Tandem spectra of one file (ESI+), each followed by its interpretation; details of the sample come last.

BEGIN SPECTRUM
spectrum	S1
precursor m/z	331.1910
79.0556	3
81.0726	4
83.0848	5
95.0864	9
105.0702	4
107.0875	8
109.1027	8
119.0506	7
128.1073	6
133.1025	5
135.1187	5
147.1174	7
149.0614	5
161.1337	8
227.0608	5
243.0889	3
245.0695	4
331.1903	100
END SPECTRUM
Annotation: Tentative composition C20H27O4+. Estimated probability 0.55. Eluted at 419 s.

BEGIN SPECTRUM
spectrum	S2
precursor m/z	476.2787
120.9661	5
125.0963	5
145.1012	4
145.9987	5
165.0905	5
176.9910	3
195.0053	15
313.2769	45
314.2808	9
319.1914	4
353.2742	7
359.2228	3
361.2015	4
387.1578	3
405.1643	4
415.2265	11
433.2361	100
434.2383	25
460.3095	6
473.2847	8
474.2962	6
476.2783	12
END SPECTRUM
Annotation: Assigned ions: 433.2361 C19H39NaO7P+, 415.2265 C19H37NaO6P+, 313.2769 C19H37O3+, 125.0963 C8H13O+. Tentatively the lipid LPE 16:0 (C21H44NO7P, [M+Na]+). Estimated probability 0.58. Eluted at 420 s.

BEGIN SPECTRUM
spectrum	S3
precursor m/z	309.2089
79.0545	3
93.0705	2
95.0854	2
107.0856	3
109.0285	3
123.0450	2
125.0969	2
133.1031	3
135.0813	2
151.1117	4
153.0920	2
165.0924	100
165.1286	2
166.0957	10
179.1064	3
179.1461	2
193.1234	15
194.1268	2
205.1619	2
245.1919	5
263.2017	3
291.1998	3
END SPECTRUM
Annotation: Tentative composition C18H29O4+. This scan alone may not settle the call. Estimated probability 0.84. Eluted at 421 s.

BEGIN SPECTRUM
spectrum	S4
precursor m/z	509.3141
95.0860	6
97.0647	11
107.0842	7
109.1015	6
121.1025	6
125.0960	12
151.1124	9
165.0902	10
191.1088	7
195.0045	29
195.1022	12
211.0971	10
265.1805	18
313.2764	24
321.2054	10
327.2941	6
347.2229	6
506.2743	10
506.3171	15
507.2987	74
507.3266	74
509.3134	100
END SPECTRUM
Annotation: Tentative composition C26H46NaO8+. This scan alone may not settle the call. Eluted at 426 s.

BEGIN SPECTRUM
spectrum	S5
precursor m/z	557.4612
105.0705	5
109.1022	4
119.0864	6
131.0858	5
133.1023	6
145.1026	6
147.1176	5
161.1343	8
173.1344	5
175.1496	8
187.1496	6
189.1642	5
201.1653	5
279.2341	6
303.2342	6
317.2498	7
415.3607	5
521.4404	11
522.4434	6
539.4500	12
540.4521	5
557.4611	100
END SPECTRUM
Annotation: Losses from the precursor: H2O to 539.4500, 2 H2O to 521.4404. Tentative composition C36H61O4+. Estimated probability 0.89. Eluted at 427 s.

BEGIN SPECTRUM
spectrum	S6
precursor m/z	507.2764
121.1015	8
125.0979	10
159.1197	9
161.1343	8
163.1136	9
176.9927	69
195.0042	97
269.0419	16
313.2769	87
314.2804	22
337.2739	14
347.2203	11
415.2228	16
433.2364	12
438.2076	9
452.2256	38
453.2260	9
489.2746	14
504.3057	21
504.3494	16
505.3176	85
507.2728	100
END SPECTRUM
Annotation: No confident formula. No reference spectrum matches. Eluted at 432 s.

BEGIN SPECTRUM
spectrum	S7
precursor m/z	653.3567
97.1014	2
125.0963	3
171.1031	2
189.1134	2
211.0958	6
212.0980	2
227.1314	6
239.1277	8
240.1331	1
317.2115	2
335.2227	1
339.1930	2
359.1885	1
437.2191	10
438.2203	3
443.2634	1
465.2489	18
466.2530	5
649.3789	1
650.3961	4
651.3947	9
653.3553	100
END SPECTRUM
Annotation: Tentative composition C32H54NaO12+. Estimated probability 0.57. Eluted at 435 s.

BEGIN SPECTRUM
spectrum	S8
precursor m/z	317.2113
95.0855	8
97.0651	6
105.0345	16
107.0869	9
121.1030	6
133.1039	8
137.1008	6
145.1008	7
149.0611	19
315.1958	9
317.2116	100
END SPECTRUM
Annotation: Tentatively the lipid FA 18:3;O (C18H30O3, [M+Na]+). Another ion of the same compound would help confirm this. Estimated probability 0.51. Eluted at 436 s.

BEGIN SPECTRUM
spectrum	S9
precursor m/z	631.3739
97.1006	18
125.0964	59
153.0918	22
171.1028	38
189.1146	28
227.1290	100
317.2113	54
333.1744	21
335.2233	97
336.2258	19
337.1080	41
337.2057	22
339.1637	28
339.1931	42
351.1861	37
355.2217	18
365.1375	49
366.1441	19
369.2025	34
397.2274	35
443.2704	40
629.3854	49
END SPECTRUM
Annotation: C32H55O12+; most likely C32H54O12 as [M+H]+. No structure assigned. Likely class: Glycerolipids. This scan alone may not settle the call. Estimated probability 0.89. Eluted at 436 s.

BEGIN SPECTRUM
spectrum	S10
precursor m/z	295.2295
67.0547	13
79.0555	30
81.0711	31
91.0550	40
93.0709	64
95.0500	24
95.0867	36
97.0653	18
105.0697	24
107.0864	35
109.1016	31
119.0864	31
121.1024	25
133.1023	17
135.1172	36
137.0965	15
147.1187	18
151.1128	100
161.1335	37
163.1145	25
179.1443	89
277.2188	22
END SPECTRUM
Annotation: Losses from the precursor: H2O to 277.2188. C18H31O3+; most likely C18H30O3 as [M+H]+. No structure assigned. Estimated probability 0.82. Eluted at 437 s.

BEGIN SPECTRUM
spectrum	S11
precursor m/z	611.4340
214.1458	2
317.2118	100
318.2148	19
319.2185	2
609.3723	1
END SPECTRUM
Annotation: Tentative composition C36H60NaO6+. Estimated probability 0.72. Eluted at 443 s.

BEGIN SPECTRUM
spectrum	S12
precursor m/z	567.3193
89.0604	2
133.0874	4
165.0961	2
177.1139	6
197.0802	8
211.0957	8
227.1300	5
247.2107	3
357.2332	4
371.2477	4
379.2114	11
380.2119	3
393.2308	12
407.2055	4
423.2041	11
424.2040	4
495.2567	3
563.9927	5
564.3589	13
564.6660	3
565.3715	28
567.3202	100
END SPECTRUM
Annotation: Tentative composition C28H48NaO10+. Estimated probability 0.68. Eluted at 444 s.

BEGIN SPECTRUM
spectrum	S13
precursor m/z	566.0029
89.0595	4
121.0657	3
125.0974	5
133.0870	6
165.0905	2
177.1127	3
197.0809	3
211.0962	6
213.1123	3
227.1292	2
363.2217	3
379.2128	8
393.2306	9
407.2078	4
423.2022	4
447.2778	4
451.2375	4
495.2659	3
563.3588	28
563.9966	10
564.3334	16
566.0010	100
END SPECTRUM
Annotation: Small ions: 89.0595 C4H9O2+. Often a marker: 89.0595 (polyethylene glycol unit); isomers are possible. No confident formula. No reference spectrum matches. Eluted at 445 s.

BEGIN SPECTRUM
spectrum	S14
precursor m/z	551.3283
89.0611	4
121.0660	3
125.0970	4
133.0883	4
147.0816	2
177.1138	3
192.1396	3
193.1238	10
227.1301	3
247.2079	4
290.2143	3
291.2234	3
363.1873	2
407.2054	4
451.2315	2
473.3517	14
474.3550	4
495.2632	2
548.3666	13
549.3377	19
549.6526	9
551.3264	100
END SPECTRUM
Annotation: Losses from the precursor: C4H8 to 495.2632. Small ions: 89.0611 C4H9O2+. Often a marker: 89.0611 (polyethylene glycol unit); isomers are possible. No confident formula. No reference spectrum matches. Eluted at 445 s.

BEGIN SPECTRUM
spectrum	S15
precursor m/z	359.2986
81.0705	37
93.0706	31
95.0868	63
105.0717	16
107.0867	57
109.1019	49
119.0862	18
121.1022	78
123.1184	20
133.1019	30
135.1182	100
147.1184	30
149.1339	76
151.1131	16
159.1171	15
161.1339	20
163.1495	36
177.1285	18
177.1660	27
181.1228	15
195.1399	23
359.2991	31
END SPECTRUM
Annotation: Fragment formulas: 135.1182 C10H15+, 121.1022 C9H13+. [M+H-H2O]+ of C24H40O3; best candidate, uncertain: Lithocholic acid, CC(CCC(=O)O)C1CCC2C3CCC4CC(O)CCC4(C)C3CCC12C. Likely class: Steroids and steroid derivatives. Estimated probability 0.60. Eluted at 451 s.
Candidates for C24H40O3 [M+H-H2O]+, with the chance of each: Lithocholic acid, CC(CCC(=O)O)C1CCC2C3CCC4CC(O)CCC4(C)C3CCC12C: 60%; CC(CCC(=O)O)C1CCC2C3CCC4CCCC(O)C4(C)C3CCC12C: 4%; 7alpha-Hydroxy-5beta-cholan-24-oic Acid, CC(CCC(=O)O)C1CCC2C3C(O)CC4CCCCC4(C)C3CCC12C: 3%; none of these: 33%

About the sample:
Organism or sample type: Homo sapiens
Acquired on: maXis
Study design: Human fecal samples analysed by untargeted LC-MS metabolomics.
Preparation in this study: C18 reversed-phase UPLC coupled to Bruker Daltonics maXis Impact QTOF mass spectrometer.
Run details: method: C18 reversed-phase UPLC, Bruker maXis Impact QTOF; material: feces
Project: ONR - Human- QTOF
Tags: human, fecal
Accession: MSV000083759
